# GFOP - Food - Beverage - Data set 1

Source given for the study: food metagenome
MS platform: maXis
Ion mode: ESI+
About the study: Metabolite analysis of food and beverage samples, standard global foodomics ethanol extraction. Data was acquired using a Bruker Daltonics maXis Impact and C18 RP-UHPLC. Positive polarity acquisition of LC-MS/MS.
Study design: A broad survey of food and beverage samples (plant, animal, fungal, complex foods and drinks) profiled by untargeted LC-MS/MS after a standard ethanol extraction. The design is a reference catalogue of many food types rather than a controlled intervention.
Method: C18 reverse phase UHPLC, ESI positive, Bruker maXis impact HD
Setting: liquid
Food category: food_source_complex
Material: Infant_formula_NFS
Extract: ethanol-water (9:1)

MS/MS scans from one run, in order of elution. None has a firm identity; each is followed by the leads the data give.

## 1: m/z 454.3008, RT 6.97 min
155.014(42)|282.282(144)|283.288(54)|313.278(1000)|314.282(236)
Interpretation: Probably LPE 16:0, C21H44NO7P, as [M+H]+. (p = 0.84).
Fragment ions: 282.282 = C18H36NO+ (loss of C3H9O6P) | 313.278 = C19H37O3+ (loss of C2H8NO4P)

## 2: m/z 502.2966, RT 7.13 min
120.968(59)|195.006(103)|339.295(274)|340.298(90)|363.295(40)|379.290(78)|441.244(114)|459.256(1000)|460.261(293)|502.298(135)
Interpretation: Ion formula C23H46NNaO7P+; adduct and structure open. Some main peaks are unassigned, so the spectrum may be mixed.

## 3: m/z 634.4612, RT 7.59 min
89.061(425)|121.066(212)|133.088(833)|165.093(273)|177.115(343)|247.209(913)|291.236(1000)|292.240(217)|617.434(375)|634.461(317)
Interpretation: Ion formula C33H64NO10+; adduct and structure open. Likely class: Phenol ethers. This scan alone may not settle the call. (p = 0.98).
Fragment ions: 89.061 = C4H9O2+ | 121.066 = C8H9O+ | 133.088 = C6H13O3+ | 165.093 = C10H13O2+ | 247.209 = C17H27O+ | 291.236 = C19H31O2+ | 617.434 = C33H61O10+ (loss of NH3)

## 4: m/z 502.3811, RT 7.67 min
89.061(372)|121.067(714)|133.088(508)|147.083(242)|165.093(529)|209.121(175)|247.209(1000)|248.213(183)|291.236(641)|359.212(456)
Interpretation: C27H52NO7+; most likely C27H48O7 as [M+NH4]+. No structure assigned. This scan alone may not settle the call. (p = 0.71).
Fragment ions: 121.067 = C8H9O+ | 165.093 = C10H13O2+ | 247.209 = C17H27O+
Possible structures for C27H48O7 [M+NH4]+ (probability): CCCCCCCCCc1ccc(OCCOCCOCCOCCOCCOCCO)cc1: 0.23 | CCCCCCC(C)(C)c1ccc(OCCOCCOCCOCCOCCOCCO)cc1: 0.18 | none of these: 0.59

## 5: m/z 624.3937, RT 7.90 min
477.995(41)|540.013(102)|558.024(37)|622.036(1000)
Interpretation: Best ion formula, uncertain: C30H59NO10P+. This scan alone may not settle the call. Some main peaks are unassigned, so the spectrum may be mixed.

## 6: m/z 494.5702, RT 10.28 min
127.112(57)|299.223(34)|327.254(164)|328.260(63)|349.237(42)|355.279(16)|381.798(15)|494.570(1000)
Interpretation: Best ion formula, uncertain: C34H72N+. This scan alone may not settle the call.

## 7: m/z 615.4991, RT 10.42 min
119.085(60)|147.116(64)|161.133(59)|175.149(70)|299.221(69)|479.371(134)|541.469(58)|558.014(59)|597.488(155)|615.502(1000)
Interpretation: Best ion formula, uncertain: C39H67O5+. (p = 0.83).
Fragment ions: 119.085 = C9H11+ | 147.116 = C11H15+ | 161.133 = C12H17+ | 175.149 = C13H19+ | 299.221 = C17H31O4+ | 479.371 = C29H51O5+ (loss of C10H16) | 597.488 = C39H65O4+ (loss of H2O) | 615.502 = precursor

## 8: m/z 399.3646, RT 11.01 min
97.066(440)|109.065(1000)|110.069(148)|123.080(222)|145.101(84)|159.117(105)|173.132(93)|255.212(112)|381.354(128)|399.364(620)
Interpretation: Tentatively campest-4-en-3-one, CC(C)C(C)CCC(C)C1CCC2C3CCC4=CC(=O)CCC4(C)C3CCC12C (C28H46O, [M+H]+). (p = 0.66).
Fragment ions: 97.066 = C6H9O+ | 109.065 = C7H9O+ | 123.080 = C8H11O+ | 145.101 = C11H13+ | 159.117 = C12H15+ | 173.132 = C13H17+ | 255.212 = C19H27+ (loss of C9H20O) | 381.354 = C28H45+ (loss of H2O) | 399.364 = precursor
Possible structures for C28H46O [M+H]+ (probability): campest-4-en-3-one, CC(C)C(C)CCC(C)C1CCC2C3CCC4=CC(=O)CCC4(C)C3CCC12C: 0.66 | CCC(C)CCCC(C)C1CCC2C3CCC4=CC(=O)CCC4(C)C3CCC12C: 0.03 | none of these: 0.31

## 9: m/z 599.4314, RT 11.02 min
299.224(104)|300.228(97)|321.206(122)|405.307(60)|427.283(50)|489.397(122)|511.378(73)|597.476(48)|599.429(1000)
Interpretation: Best ion formula, uncertain: C35H60NaO6+.
Fragment ions: 299.224 = C17H31O4+ | 427.283 = C25H40NaO4+ (loss of C10H20O2) | 599.429 = precursor

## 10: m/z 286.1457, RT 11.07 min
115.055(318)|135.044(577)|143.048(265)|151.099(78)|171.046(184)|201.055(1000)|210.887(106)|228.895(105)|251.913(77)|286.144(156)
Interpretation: Best ion formula, uncertain: C17H20NO3+. This scan alone may not settle the call. (p = 0.86).
Fragment ions: 115.055 = C9H7+ (loss of C8H13NO3) | 135.044 = C8H7O2+ (loss of C9H13NO) | 143.048 = C10H7O+ (loss of C7H13NO2) | 171.046 = C11H7O2+ (loss of C6H13NO) | 201.055 = C12H9O3+ (loss of C5H11N) | 286.144 = precursor

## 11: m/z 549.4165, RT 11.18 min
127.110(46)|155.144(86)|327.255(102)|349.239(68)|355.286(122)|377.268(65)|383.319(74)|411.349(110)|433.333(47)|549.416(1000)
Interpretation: C31H58NaO6+; most likely C31H58O6 as [M+Na]+. No structure assigned. This scan alone may not settle the call. (p = 0.79).
Fragment ions: 127.110 = C8H15O+ | 155.144 = C10H19O+ | 327.255 = C19H35O4+ | 349.239 = C19H34NaO4+ | 377.268 = C21H38NaO4+ (loss of C10H20O2) | 383.319 = C23H43O4+ (loss of C8H15NaO2) | 433.333 = C25H46NaO4+ (loss of C6H12O2) | 549.416 = precursor

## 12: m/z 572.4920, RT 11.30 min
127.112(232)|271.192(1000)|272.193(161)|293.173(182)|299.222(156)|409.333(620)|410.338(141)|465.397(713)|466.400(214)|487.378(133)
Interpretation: Best ion formula, uncertain: C33H66NO6+.

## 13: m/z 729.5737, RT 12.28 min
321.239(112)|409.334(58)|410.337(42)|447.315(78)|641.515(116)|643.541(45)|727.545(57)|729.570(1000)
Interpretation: Best ion formula, uncertain: C43H78NaO7+. This scan alone may not settle the call. (p = 0.52).
Fragment ions: 447.315 = C27H43O5+ | 729.570 = precursor

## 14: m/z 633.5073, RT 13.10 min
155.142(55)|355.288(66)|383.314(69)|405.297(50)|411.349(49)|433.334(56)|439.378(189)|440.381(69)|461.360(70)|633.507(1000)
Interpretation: C37H70NaO6+; most likely C37H70O6 as [M+Na]+. No structure assigned. (p = 0.87).
Fragment ions: 155.142 = C10H19O+ | 355.288 = C21H39O4+ | 405.297 = C23H42NaO4+ | 433.334 = C25H46NaO4+ | 461.360 = C27H50NaO4+ (loss of C10H20O2) | 633.507 = precursor
